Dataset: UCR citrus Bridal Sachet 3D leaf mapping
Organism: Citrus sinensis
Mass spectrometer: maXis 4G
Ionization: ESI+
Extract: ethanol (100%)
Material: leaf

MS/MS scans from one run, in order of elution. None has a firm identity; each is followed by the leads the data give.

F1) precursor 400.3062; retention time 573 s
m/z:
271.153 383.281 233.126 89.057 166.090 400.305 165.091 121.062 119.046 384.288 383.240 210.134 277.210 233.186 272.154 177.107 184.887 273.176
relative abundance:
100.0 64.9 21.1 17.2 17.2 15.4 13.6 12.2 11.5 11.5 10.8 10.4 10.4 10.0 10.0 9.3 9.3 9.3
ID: Tentative composition C22H42NO5+.
Fragment ions: 400.305: precursor; 383.281: C22H39O5+ (loss of NH3); 271.153: C14H23O5+; 210.134: C8H20NO5+; 165.091: C10H13O2+

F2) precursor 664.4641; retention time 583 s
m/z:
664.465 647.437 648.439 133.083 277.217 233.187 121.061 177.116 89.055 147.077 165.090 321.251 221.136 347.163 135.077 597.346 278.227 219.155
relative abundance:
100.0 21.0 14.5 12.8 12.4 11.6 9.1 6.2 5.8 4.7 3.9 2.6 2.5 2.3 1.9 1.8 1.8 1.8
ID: Tentatively Oxtoxynol-10, CC(C)(C)CC(C)(C)c1ccc(OCCOCCOCCOCCOCCOCCOCCOCCOCCOCCO)cc1 (C34H62O11, [M+NH4]+). Likely class: Benzene and substituted derivatives.
Fragment ions: 664.465: precursor; 647.437: C34H63O11+ (loss of NH3); 347.163: C23H23O3+; 277.217: C18H29O2+; 221.136: C10H21O5+; 165.090: C10H13O2+
Structure candidates for C34H62O11 [M+NH4]+, most likely first: 0.56 Oxtoxynol-10, CC(C)(C)CC(C)(C)c1ccc(OCCOCCOCCOCCOCCOCCOCCOCCOCCOCCO)cc1; 0.10 CCCCCCCCc1ccc(OCCOCCOCCOCCOCCOCCOCCOCCOCCOCCO)cc1; 0.04 CCCCCC(C)(C)c1ccc(OCCOCCOCCOCCOCCOCCOCCOCCOCCOCCO)cc1; 0.30 other

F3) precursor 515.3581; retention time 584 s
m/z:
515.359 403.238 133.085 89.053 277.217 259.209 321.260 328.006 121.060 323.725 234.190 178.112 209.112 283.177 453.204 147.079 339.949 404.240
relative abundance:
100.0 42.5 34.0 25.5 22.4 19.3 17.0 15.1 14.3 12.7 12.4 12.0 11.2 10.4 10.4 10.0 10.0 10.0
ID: Tentative composition C28H51O8+. A better scan would help confirm this.

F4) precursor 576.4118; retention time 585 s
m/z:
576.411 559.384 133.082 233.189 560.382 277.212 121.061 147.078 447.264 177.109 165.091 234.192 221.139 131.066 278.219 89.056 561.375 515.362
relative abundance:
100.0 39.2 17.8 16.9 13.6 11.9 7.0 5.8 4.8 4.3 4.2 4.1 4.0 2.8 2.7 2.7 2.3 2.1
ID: Composition C30H58NO9+; not identified further. A better scan would help confirm this.
Fragment ions: 576.411: precursor; 560.382: C29H54NO9+ (loss of CH4); 559.384: C30H55O9+ (loss of NH3); 221.139: C10H21O5+; 165.091: C10H13O2+

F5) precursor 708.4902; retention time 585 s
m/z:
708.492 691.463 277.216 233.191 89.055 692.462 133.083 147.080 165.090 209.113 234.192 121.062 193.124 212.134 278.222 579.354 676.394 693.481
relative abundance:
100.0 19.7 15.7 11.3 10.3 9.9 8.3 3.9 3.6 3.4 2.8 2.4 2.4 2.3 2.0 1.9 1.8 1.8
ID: Composition C36H70NO12+; not identified further. A better scan would help confirm this.
Fragment ions: 708.492: precursor; 692.462: C35H66NO12+ (loss of CH4); 691.463: C36H67O12+ (loss of NH3); 277.216: C18H29O2+; 165.090: C10H13O2+; 147.080: C10H11O+

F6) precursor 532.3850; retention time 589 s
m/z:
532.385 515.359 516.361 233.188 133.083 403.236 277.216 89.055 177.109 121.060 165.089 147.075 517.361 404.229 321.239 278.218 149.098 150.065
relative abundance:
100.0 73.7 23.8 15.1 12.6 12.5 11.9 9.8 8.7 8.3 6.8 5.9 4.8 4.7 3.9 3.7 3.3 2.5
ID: [M+NH4]+ of C28H50O8, probably CC(C)(C)CC(C)(C)c1ccc(OCCOCCOCCOCCOCCOCCOCCO)cc1. Likely class: Benzene and substituted derivatives.
Fragment ions: 532.385: precursor; 515.359: C28H51O8+ (loss of NH3); 404.229: C19H34NO8+; 277.216: C18H29O2+ from *CCOCCOc1ccc(C(C)(C)CC(C)(C)C)cc1; 165.089: C10H13O2+
Structure candidates for C28H50O8 [M+NH4]+, most likely first: 0.76 CC(C)(C)CC(C)(C)c1ccc(OCCOCCOCCOCCOCCOCCOCCO)cc1; 0.04 CCCCCC(C)(C)c1ccc(OCCOCCOCCOCCOCCOCCOCCO)cc1; 0.20 other

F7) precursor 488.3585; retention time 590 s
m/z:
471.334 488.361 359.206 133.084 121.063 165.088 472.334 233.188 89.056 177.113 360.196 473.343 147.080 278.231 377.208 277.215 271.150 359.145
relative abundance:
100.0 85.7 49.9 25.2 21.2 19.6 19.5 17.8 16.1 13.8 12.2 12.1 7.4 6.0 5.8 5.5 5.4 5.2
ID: Tentative composition C26H50NO7+.
Fragment ions: 488.361: precursor; 471.334: C26H47O7+ (loss of NH3); 359.206: C18H31O7+; 278.231: C14H32NO4+; 147.080: C10H11O+

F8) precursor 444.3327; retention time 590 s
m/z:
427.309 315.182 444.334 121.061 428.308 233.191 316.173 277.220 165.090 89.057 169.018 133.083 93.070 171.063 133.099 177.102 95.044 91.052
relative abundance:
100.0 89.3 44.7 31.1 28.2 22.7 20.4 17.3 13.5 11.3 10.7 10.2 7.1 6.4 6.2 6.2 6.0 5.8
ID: Composition C24H46NO6+; not identified further. A better scan would help confirm this.

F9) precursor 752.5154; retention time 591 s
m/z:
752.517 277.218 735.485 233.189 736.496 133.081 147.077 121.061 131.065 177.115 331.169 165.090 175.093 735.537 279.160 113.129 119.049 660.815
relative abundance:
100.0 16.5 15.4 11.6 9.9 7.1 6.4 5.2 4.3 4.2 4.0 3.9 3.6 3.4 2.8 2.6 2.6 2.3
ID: Tentative composition C38H74NO13+.
Fragment ions: 752.517: precursor; 735.485: C38H71O13+ (loss of NH3); 331.169: C23H23O2+; 277.218: C18H29O2+; 165.090: C10H13O2+; 119.049: C8H7O+
Structure candidates for C38H70O13 [M+NH4]+, most likely first: 0.09 CCCCCCCCc1ccc(OCCOCCOCCOCCOCCOCCOCCOCCOCCOCCOCCOCCO)cc1; 0.08 CC(C)(C)CC(C)(C)c1ccc(OCCOCCOCCOCCOCCOCCOCCOCCOCCOCCOCCOCCO)cc1; 0.03 CCCCCCCCOCCOCCOCCOCCOCCOCCOCCOCCOCCOCCOCCOCCOc1ccccc1; 0.80 other

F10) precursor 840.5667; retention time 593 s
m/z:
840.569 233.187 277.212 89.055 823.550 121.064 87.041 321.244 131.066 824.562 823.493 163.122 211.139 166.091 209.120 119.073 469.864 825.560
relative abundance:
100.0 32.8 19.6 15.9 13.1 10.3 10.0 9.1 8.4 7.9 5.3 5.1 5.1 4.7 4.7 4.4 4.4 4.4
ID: Tentative composition C42H82NO15+. This spectrum alone may not be enough to confirm it.

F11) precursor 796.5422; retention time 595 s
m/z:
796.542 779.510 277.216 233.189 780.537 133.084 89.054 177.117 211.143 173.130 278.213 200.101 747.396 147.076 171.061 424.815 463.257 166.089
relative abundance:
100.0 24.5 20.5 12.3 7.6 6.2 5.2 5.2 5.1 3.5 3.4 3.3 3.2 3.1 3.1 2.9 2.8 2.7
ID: Tentative composition C40H78NO14+. A better scan would help confirm this.
Fragment ions: 796.542: precursor; 779.510: C40H75O14+ (loss of NH3); 277.216: C18H29O2+; 173.130: C13H17+
Structure candidates for C40H74O14 [M+NH4]+, most likely first: 0.10 CCCCCCCCc1ccc(OCCOCCOCCOCCOCCOCCOCCOCCOCCOCCOCCOCCOCCO)cc1; 0.07 Triton X-100.13, CC(C)(C)CC(C)(C)c1ccc(OCCOCCOCCOCCOCCOCCOCCOCCOCCOCCOCCOCCOCCO)cc1; 0.83 other

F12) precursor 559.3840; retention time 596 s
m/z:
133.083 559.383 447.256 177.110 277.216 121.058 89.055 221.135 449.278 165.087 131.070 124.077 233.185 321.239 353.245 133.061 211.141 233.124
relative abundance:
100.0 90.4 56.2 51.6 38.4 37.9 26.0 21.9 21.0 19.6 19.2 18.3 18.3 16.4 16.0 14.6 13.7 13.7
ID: Tentative composition C30H55O9+. A better scan would help confirm this. Some main peaks are unassigned, so the spectrum may be mixed.

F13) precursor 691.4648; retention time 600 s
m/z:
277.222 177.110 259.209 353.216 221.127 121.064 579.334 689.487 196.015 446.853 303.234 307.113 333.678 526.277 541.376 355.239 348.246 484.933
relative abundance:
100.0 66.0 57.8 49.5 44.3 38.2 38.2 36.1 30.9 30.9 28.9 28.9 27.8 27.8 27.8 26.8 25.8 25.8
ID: Tentative composition C36H67O12+. A better scan would help confirm this.

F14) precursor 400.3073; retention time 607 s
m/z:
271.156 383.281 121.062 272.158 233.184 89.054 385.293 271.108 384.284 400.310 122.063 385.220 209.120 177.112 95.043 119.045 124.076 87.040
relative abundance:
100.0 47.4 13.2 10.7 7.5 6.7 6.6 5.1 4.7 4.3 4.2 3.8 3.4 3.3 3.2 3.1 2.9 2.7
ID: Composition C22H42NO5+; not identified further. A better scan would help confirm this.

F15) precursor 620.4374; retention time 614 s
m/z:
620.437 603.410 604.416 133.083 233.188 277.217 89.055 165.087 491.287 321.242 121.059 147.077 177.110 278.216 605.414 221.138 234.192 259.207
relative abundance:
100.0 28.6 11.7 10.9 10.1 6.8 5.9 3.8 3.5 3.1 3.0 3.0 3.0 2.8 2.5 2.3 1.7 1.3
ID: Tentatively Igepal CA, CC(C)(C)CC(C)(C)c1ccc(OCCOCCOCCOCCOCCOCCOCCOCCOCCO)cc1 (C32H58O10, [M+NH4]+). Likely class: Benzene and substituted derivatives.
Fragment ions: 620.437: precursor; 603.410: C32H59O10+ (loss of NH3); 491.287: C24H43O10+; 321.242: C20H33O3+; 277.217: C18H29O2+; 259.207: C18H27O+; 221.138: C10H21O5+
Structure candidates for C32H58O10 [M+NH4]+, most likely first: 0.59 Igepal CA, CC(C)(C)CC(C)(C)c1ccc(OCCOCCOCCOCCOCCOCCOCCOCCOCCO)cc1; 0.13 CCCCCCCCc1ccc(OCCOCCOCCOCCOCCOCCOCCOCCOCCO)cc1; 0.28 other

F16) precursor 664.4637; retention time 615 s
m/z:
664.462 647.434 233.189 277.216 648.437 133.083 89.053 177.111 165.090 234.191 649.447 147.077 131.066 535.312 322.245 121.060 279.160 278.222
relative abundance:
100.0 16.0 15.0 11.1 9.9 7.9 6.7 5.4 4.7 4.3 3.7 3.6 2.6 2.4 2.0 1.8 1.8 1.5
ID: Tentatively Oxtoxynol-10, CC(C)(C)CC(C)(C)c1ccc(OCCOCCOCCOCCOCCOCCOCCOCCOCCOCCO)cc1 (C34H62O11, [M+NH4]+). Likely class: Benzene and substituted derivatives.
Fragment ions: 664.462: precursor; 647.434: C34H63O11+ (loss of NH3); 535.312: C26H47O11+; 277.216: C18H29O2+; 165.090: C10H13O2+
Structure candidates for C34H62O11 [M+NH4]+, most likely first: 0.58 Oxtoxynol-10, CC(C)(C)CC(C)(C)c1ccc(OCCOCCOCCOCCOCCOCCOCCOCCOCCOCCO)cc1; 0.10 CCCCCCCCc1ccc(OCCOCCOCCOCCOCCOCCOCCOCCOCCOCCO)cc1; 0.04 CCCCCC(C)(C)c1ccc(OCCOCCOCCOCCOCCOCCOCCOCCOCCOCCO)cc1; 0.28 other

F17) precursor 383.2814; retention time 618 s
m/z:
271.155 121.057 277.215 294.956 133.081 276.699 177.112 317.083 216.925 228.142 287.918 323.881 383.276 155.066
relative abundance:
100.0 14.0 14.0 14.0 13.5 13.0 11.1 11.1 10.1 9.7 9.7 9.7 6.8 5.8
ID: Tentatively Triton X-45(n=4), CC(C)(C)CC(C)(C)c1ccc(OCCOCCOCCOCCO)cc1 (C22H38O5, [M+H]+). Likely class: Benzene and substituted derivatives. A better scan would help confirm this.
Fragment ions: 383.276: precursor; 277.215: C18H29O2+; 271.155: C14H23O5+
Structure candidates for C22H38O5 [M+H]+, most likely first: 0.61 Triton X-45(n=4), CC(C)(C)CC(C)(C)c1ccc(OCCOCCOCCOCCO)cc1; 0.39 other

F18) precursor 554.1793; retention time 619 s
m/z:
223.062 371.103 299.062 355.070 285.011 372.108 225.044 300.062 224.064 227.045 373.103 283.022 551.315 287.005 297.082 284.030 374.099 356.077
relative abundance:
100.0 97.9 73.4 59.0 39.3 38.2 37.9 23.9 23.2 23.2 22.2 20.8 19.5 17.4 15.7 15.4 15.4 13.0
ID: Reads as siloxane background ion.

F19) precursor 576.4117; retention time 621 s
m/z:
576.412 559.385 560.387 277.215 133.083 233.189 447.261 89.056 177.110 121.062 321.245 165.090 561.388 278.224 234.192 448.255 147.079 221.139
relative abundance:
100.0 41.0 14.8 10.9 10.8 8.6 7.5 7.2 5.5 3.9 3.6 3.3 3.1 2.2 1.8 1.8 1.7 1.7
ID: [M+NH4]+ of C30H54O9, probably Anapoe-X-114, CC(C)(C)CC(C)(C)c1ccc(OCCOCCOCCOCCOCCOCCOCCOCCO)cc1. Likely class: Benzene and substituted derivatives.
Fragment ions: 576.412: precursor; 559.385: C30H55O9+ (loss of NH3); 448.255: C21H38NO9+; 447.261: C22H39O9+ from *c1ccc(OCCOCCOCCOCCOCCOCCOCCOCCO)cc1; 277.215: C18H29O2+ from *CCOCCOc1ccc(C(C)(C)CC(C)(C)C)cc1; 221.139: C10H21O5+ from *CCOCCOCCOCCOCCO; 165.090: C10H13O2+; 147.079: C10H11O+
Structure candidates for C30H54O9 [M+NH4]+, most likely first: 0.75 Anapoe-X-114, CC(C)(C)CC(C)(C)c1ccc(OCCOCCOCCOCCOCCOCCOCCOCCO)cc1; 0.04 CCCCCCCCc1ccc(OCCOCCOCCOCCOCCOCCOCCOCCO)cc1; 0.21 other

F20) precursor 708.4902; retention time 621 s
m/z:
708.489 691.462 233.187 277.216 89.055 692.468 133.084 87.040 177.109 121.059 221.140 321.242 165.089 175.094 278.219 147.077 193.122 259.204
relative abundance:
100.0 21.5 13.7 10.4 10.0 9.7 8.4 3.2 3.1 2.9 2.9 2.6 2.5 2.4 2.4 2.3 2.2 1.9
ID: Tentatively Octoxynol-11, CC(C)(C)CC(C)(C)c1ccc(OCCOCCOCCOCCOCCOCCOCCOCCOCCOCCOCCO)cc1 (C36H66O12, [M+NH4]+).
Fragment ions: 708.489: precursor; 691.462: C36H67O12+ (loss of NH3); 321.242: C20H33O3+; 277.216: C18H29O2+; 259.204: C18H27O+; 193.122: C12H17O2+; 175.094: C8H15O4+
Structure candidates for C36H66O12 [M+NH4]+, most likely first: 0.50 Octoxynol-11, CC(C)(C)CC(C)(C)c1ccc(OCCOCCOCCOCCOCCOCCOCCOCCOCCOCCOCCO)cc1; 0.11 CCCCCCCCc1ccc(OCCOCCOCCOCCOCCOCCOCCOCCOCCOCCOCCO)cc1; 0.39 other

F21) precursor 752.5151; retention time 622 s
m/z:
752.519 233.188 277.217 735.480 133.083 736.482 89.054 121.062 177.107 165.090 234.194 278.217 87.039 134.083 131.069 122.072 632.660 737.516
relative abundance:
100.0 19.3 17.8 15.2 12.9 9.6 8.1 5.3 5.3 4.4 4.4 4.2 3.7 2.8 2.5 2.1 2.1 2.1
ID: Tentative composition C38H74NO13+.
Fragment ions: 752.519: precursor; 736.482: C37H70NO13+ (loss of CH4); 735.480: C38H71O13+ (loss of NH3); 277.217: C18H29O2+; 165.090: C10H13O2+; 131.069: C6H11O3+

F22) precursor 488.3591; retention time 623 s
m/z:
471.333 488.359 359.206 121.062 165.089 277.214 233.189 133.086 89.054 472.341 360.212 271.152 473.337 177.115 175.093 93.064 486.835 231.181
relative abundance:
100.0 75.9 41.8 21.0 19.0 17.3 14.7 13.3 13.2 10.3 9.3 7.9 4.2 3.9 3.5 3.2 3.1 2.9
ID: [M+NH4]+ of C26H46O7, probably CC(C)(C)CC(C)(C)c1ccc(OCCOCCOCCOCCOCCOCCO)cc1. Likely class: Benzene and substituted derivatives.
Fragment ions: 488.359: precursor; 471.333: C26H47O7+ (loss of NH3); 359.206: C18H31O7+ from *c1ccc(OCCOCCOCCOCCOCCOCCO)cc1; 271.152: C14H23O5+; 165.089: C10H13O2+
Structure candidates for C26H46O7 [M+NH4]+, most likely first: 0.75 CC(C)(C)CC(C)(C)c1ccc(OCCOCCOCCOCCOCCOCCO)cc1; 0.25 other

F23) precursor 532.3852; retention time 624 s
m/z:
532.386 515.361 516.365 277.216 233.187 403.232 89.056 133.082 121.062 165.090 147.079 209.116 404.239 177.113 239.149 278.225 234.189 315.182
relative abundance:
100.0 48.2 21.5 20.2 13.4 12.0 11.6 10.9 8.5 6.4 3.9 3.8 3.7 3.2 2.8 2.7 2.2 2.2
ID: Composition C28H54NO8+; not identified further.

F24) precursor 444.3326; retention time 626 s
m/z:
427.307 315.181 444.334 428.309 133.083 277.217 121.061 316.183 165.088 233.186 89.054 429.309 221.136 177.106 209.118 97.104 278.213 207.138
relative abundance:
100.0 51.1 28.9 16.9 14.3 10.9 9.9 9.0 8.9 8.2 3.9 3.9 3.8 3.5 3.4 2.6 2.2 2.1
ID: [M+NH4]+ of C24H42O6, probably CC(C)(C)CC(C)(C)c1ccc(OCCOCCOCCOCCOCCO)cc1. Likely class: Benzene and substituted derivatives. A better scan would help confirm this.
Fragment ions: 444.334: precursor; 427.307: C24H43O6+ (loss of NH3); 315.181: C16H27O6+ from *c1ccc(OCCOCCOCCOCCOCCO)cc1
Structure candidates for C24H42O6 [M+NH4]+, most likely first: 0.72 CC(C)(C)CC(C)(C)c1ccc(OCCOCCOCCOCCOCCO)cc1; 0.28 other

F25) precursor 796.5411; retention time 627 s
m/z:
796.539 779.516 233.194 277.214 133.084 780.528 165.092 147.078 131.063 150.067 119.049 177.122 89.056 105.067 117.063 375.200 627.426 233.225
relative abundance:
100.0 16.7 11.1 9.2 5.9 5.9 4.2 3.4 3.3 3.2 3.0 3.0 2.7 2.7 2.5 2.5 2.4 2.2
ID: Tentative composition C40H78NO14+. A better scan would help confirm this.
Fragment ions: 796.539: precursor; 779.516: C40H75O14+ (loss of NH3); 627.426: C31H63O12+; 375.200: C18H31O8+; 277.214: C18H29O2+; 233.225: C17H29+; 165.092: C10H13O2+; 119.049: C8H7O+
Structure candidates for C40H74O14 [M+NH4]+, most likely first: 0.11 Triton X-100.13, CC(C)(C)CC(C)(C)c1ccc(OCCOCCOCCOCCOCCOCCOCCOCCOCCOCCOCCOCCOCCO)cc1; 0.08 CCCCCCCCc1ccc(OCCOCCOCCOCCOCCOCCOCCOCCOCCOCCOCCOCCOCCO)cc1; 0.81 other
